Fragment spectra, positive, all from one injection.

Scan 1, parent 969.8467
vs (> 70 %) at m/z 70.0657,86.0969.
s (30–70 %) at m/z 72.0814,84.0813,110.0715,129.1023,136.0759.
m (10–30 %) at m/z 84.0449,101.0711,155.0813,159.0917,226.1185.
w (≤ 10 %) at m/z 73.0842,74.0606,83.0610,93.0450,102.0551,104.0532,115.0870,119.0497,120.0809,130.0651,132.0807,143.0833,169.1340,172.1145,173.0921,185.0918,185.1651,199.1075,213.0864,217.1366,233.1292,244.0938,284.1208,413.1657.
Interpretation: Small ions: 169.1340 C9H17N2O+, 115.0870 C5H11N2O+, 110.0715 C5H8N3+, 101.0711 C4H9N2O+, 93.0450 C5H5N2+, 86.0969 C5H12N+, 84.0813 C5H10N+, 84.0449 C4H6NO+, 83.0610 C4H7N2+, 74.0606 C3H8NO+. Retention 11.7 min.

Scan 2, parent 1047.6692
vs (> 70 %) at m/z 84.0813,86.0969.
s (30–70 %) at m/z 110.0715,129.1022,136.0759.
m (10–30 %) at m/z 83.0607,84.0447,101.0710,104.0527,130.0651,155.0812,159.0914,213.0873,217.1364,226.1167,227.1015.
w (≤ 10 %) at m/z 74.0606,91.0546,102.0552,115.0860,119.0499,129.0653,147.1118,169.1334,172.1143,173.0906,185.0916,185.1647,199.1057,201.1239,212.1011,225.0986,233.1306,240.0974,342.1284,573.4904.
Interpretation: Small ions: 169.1334 C9H17N2O+, 110.0715 C5H8N3+, 102.0552 C4H8NO2+, 101.0710 C4H9N2O+, 91.0546 C7H7+, 86.0969 C5H12N+, 84.0813 C5H10N+, 84.0447 C4H6NO+, 83.0607 C4H7N2+, 74.0606 C3H8NO+. Retention 11.6 min.

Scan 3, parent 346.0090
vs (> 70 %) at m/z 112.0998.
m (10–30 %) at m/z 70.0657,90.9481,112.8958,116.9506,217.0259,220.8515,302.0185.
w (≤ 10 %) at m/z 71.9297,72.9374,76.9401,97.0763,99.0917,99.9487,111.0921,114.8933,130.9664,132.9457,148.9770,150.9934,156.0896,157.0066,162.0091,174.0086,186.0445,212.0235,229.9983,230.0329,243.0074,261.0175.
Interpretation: Small ions: 99.0917 C5H11N2+, 97.0763 C5H9N2+. Retention 11.8 min.

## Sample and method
Mass spectrometer: Q Exactive HF
Preparation in this study: Cells extracted with 20% or 80% methanol; LC-MS/MS on a Q Exactive HF.
Run type: pooled QC
Title: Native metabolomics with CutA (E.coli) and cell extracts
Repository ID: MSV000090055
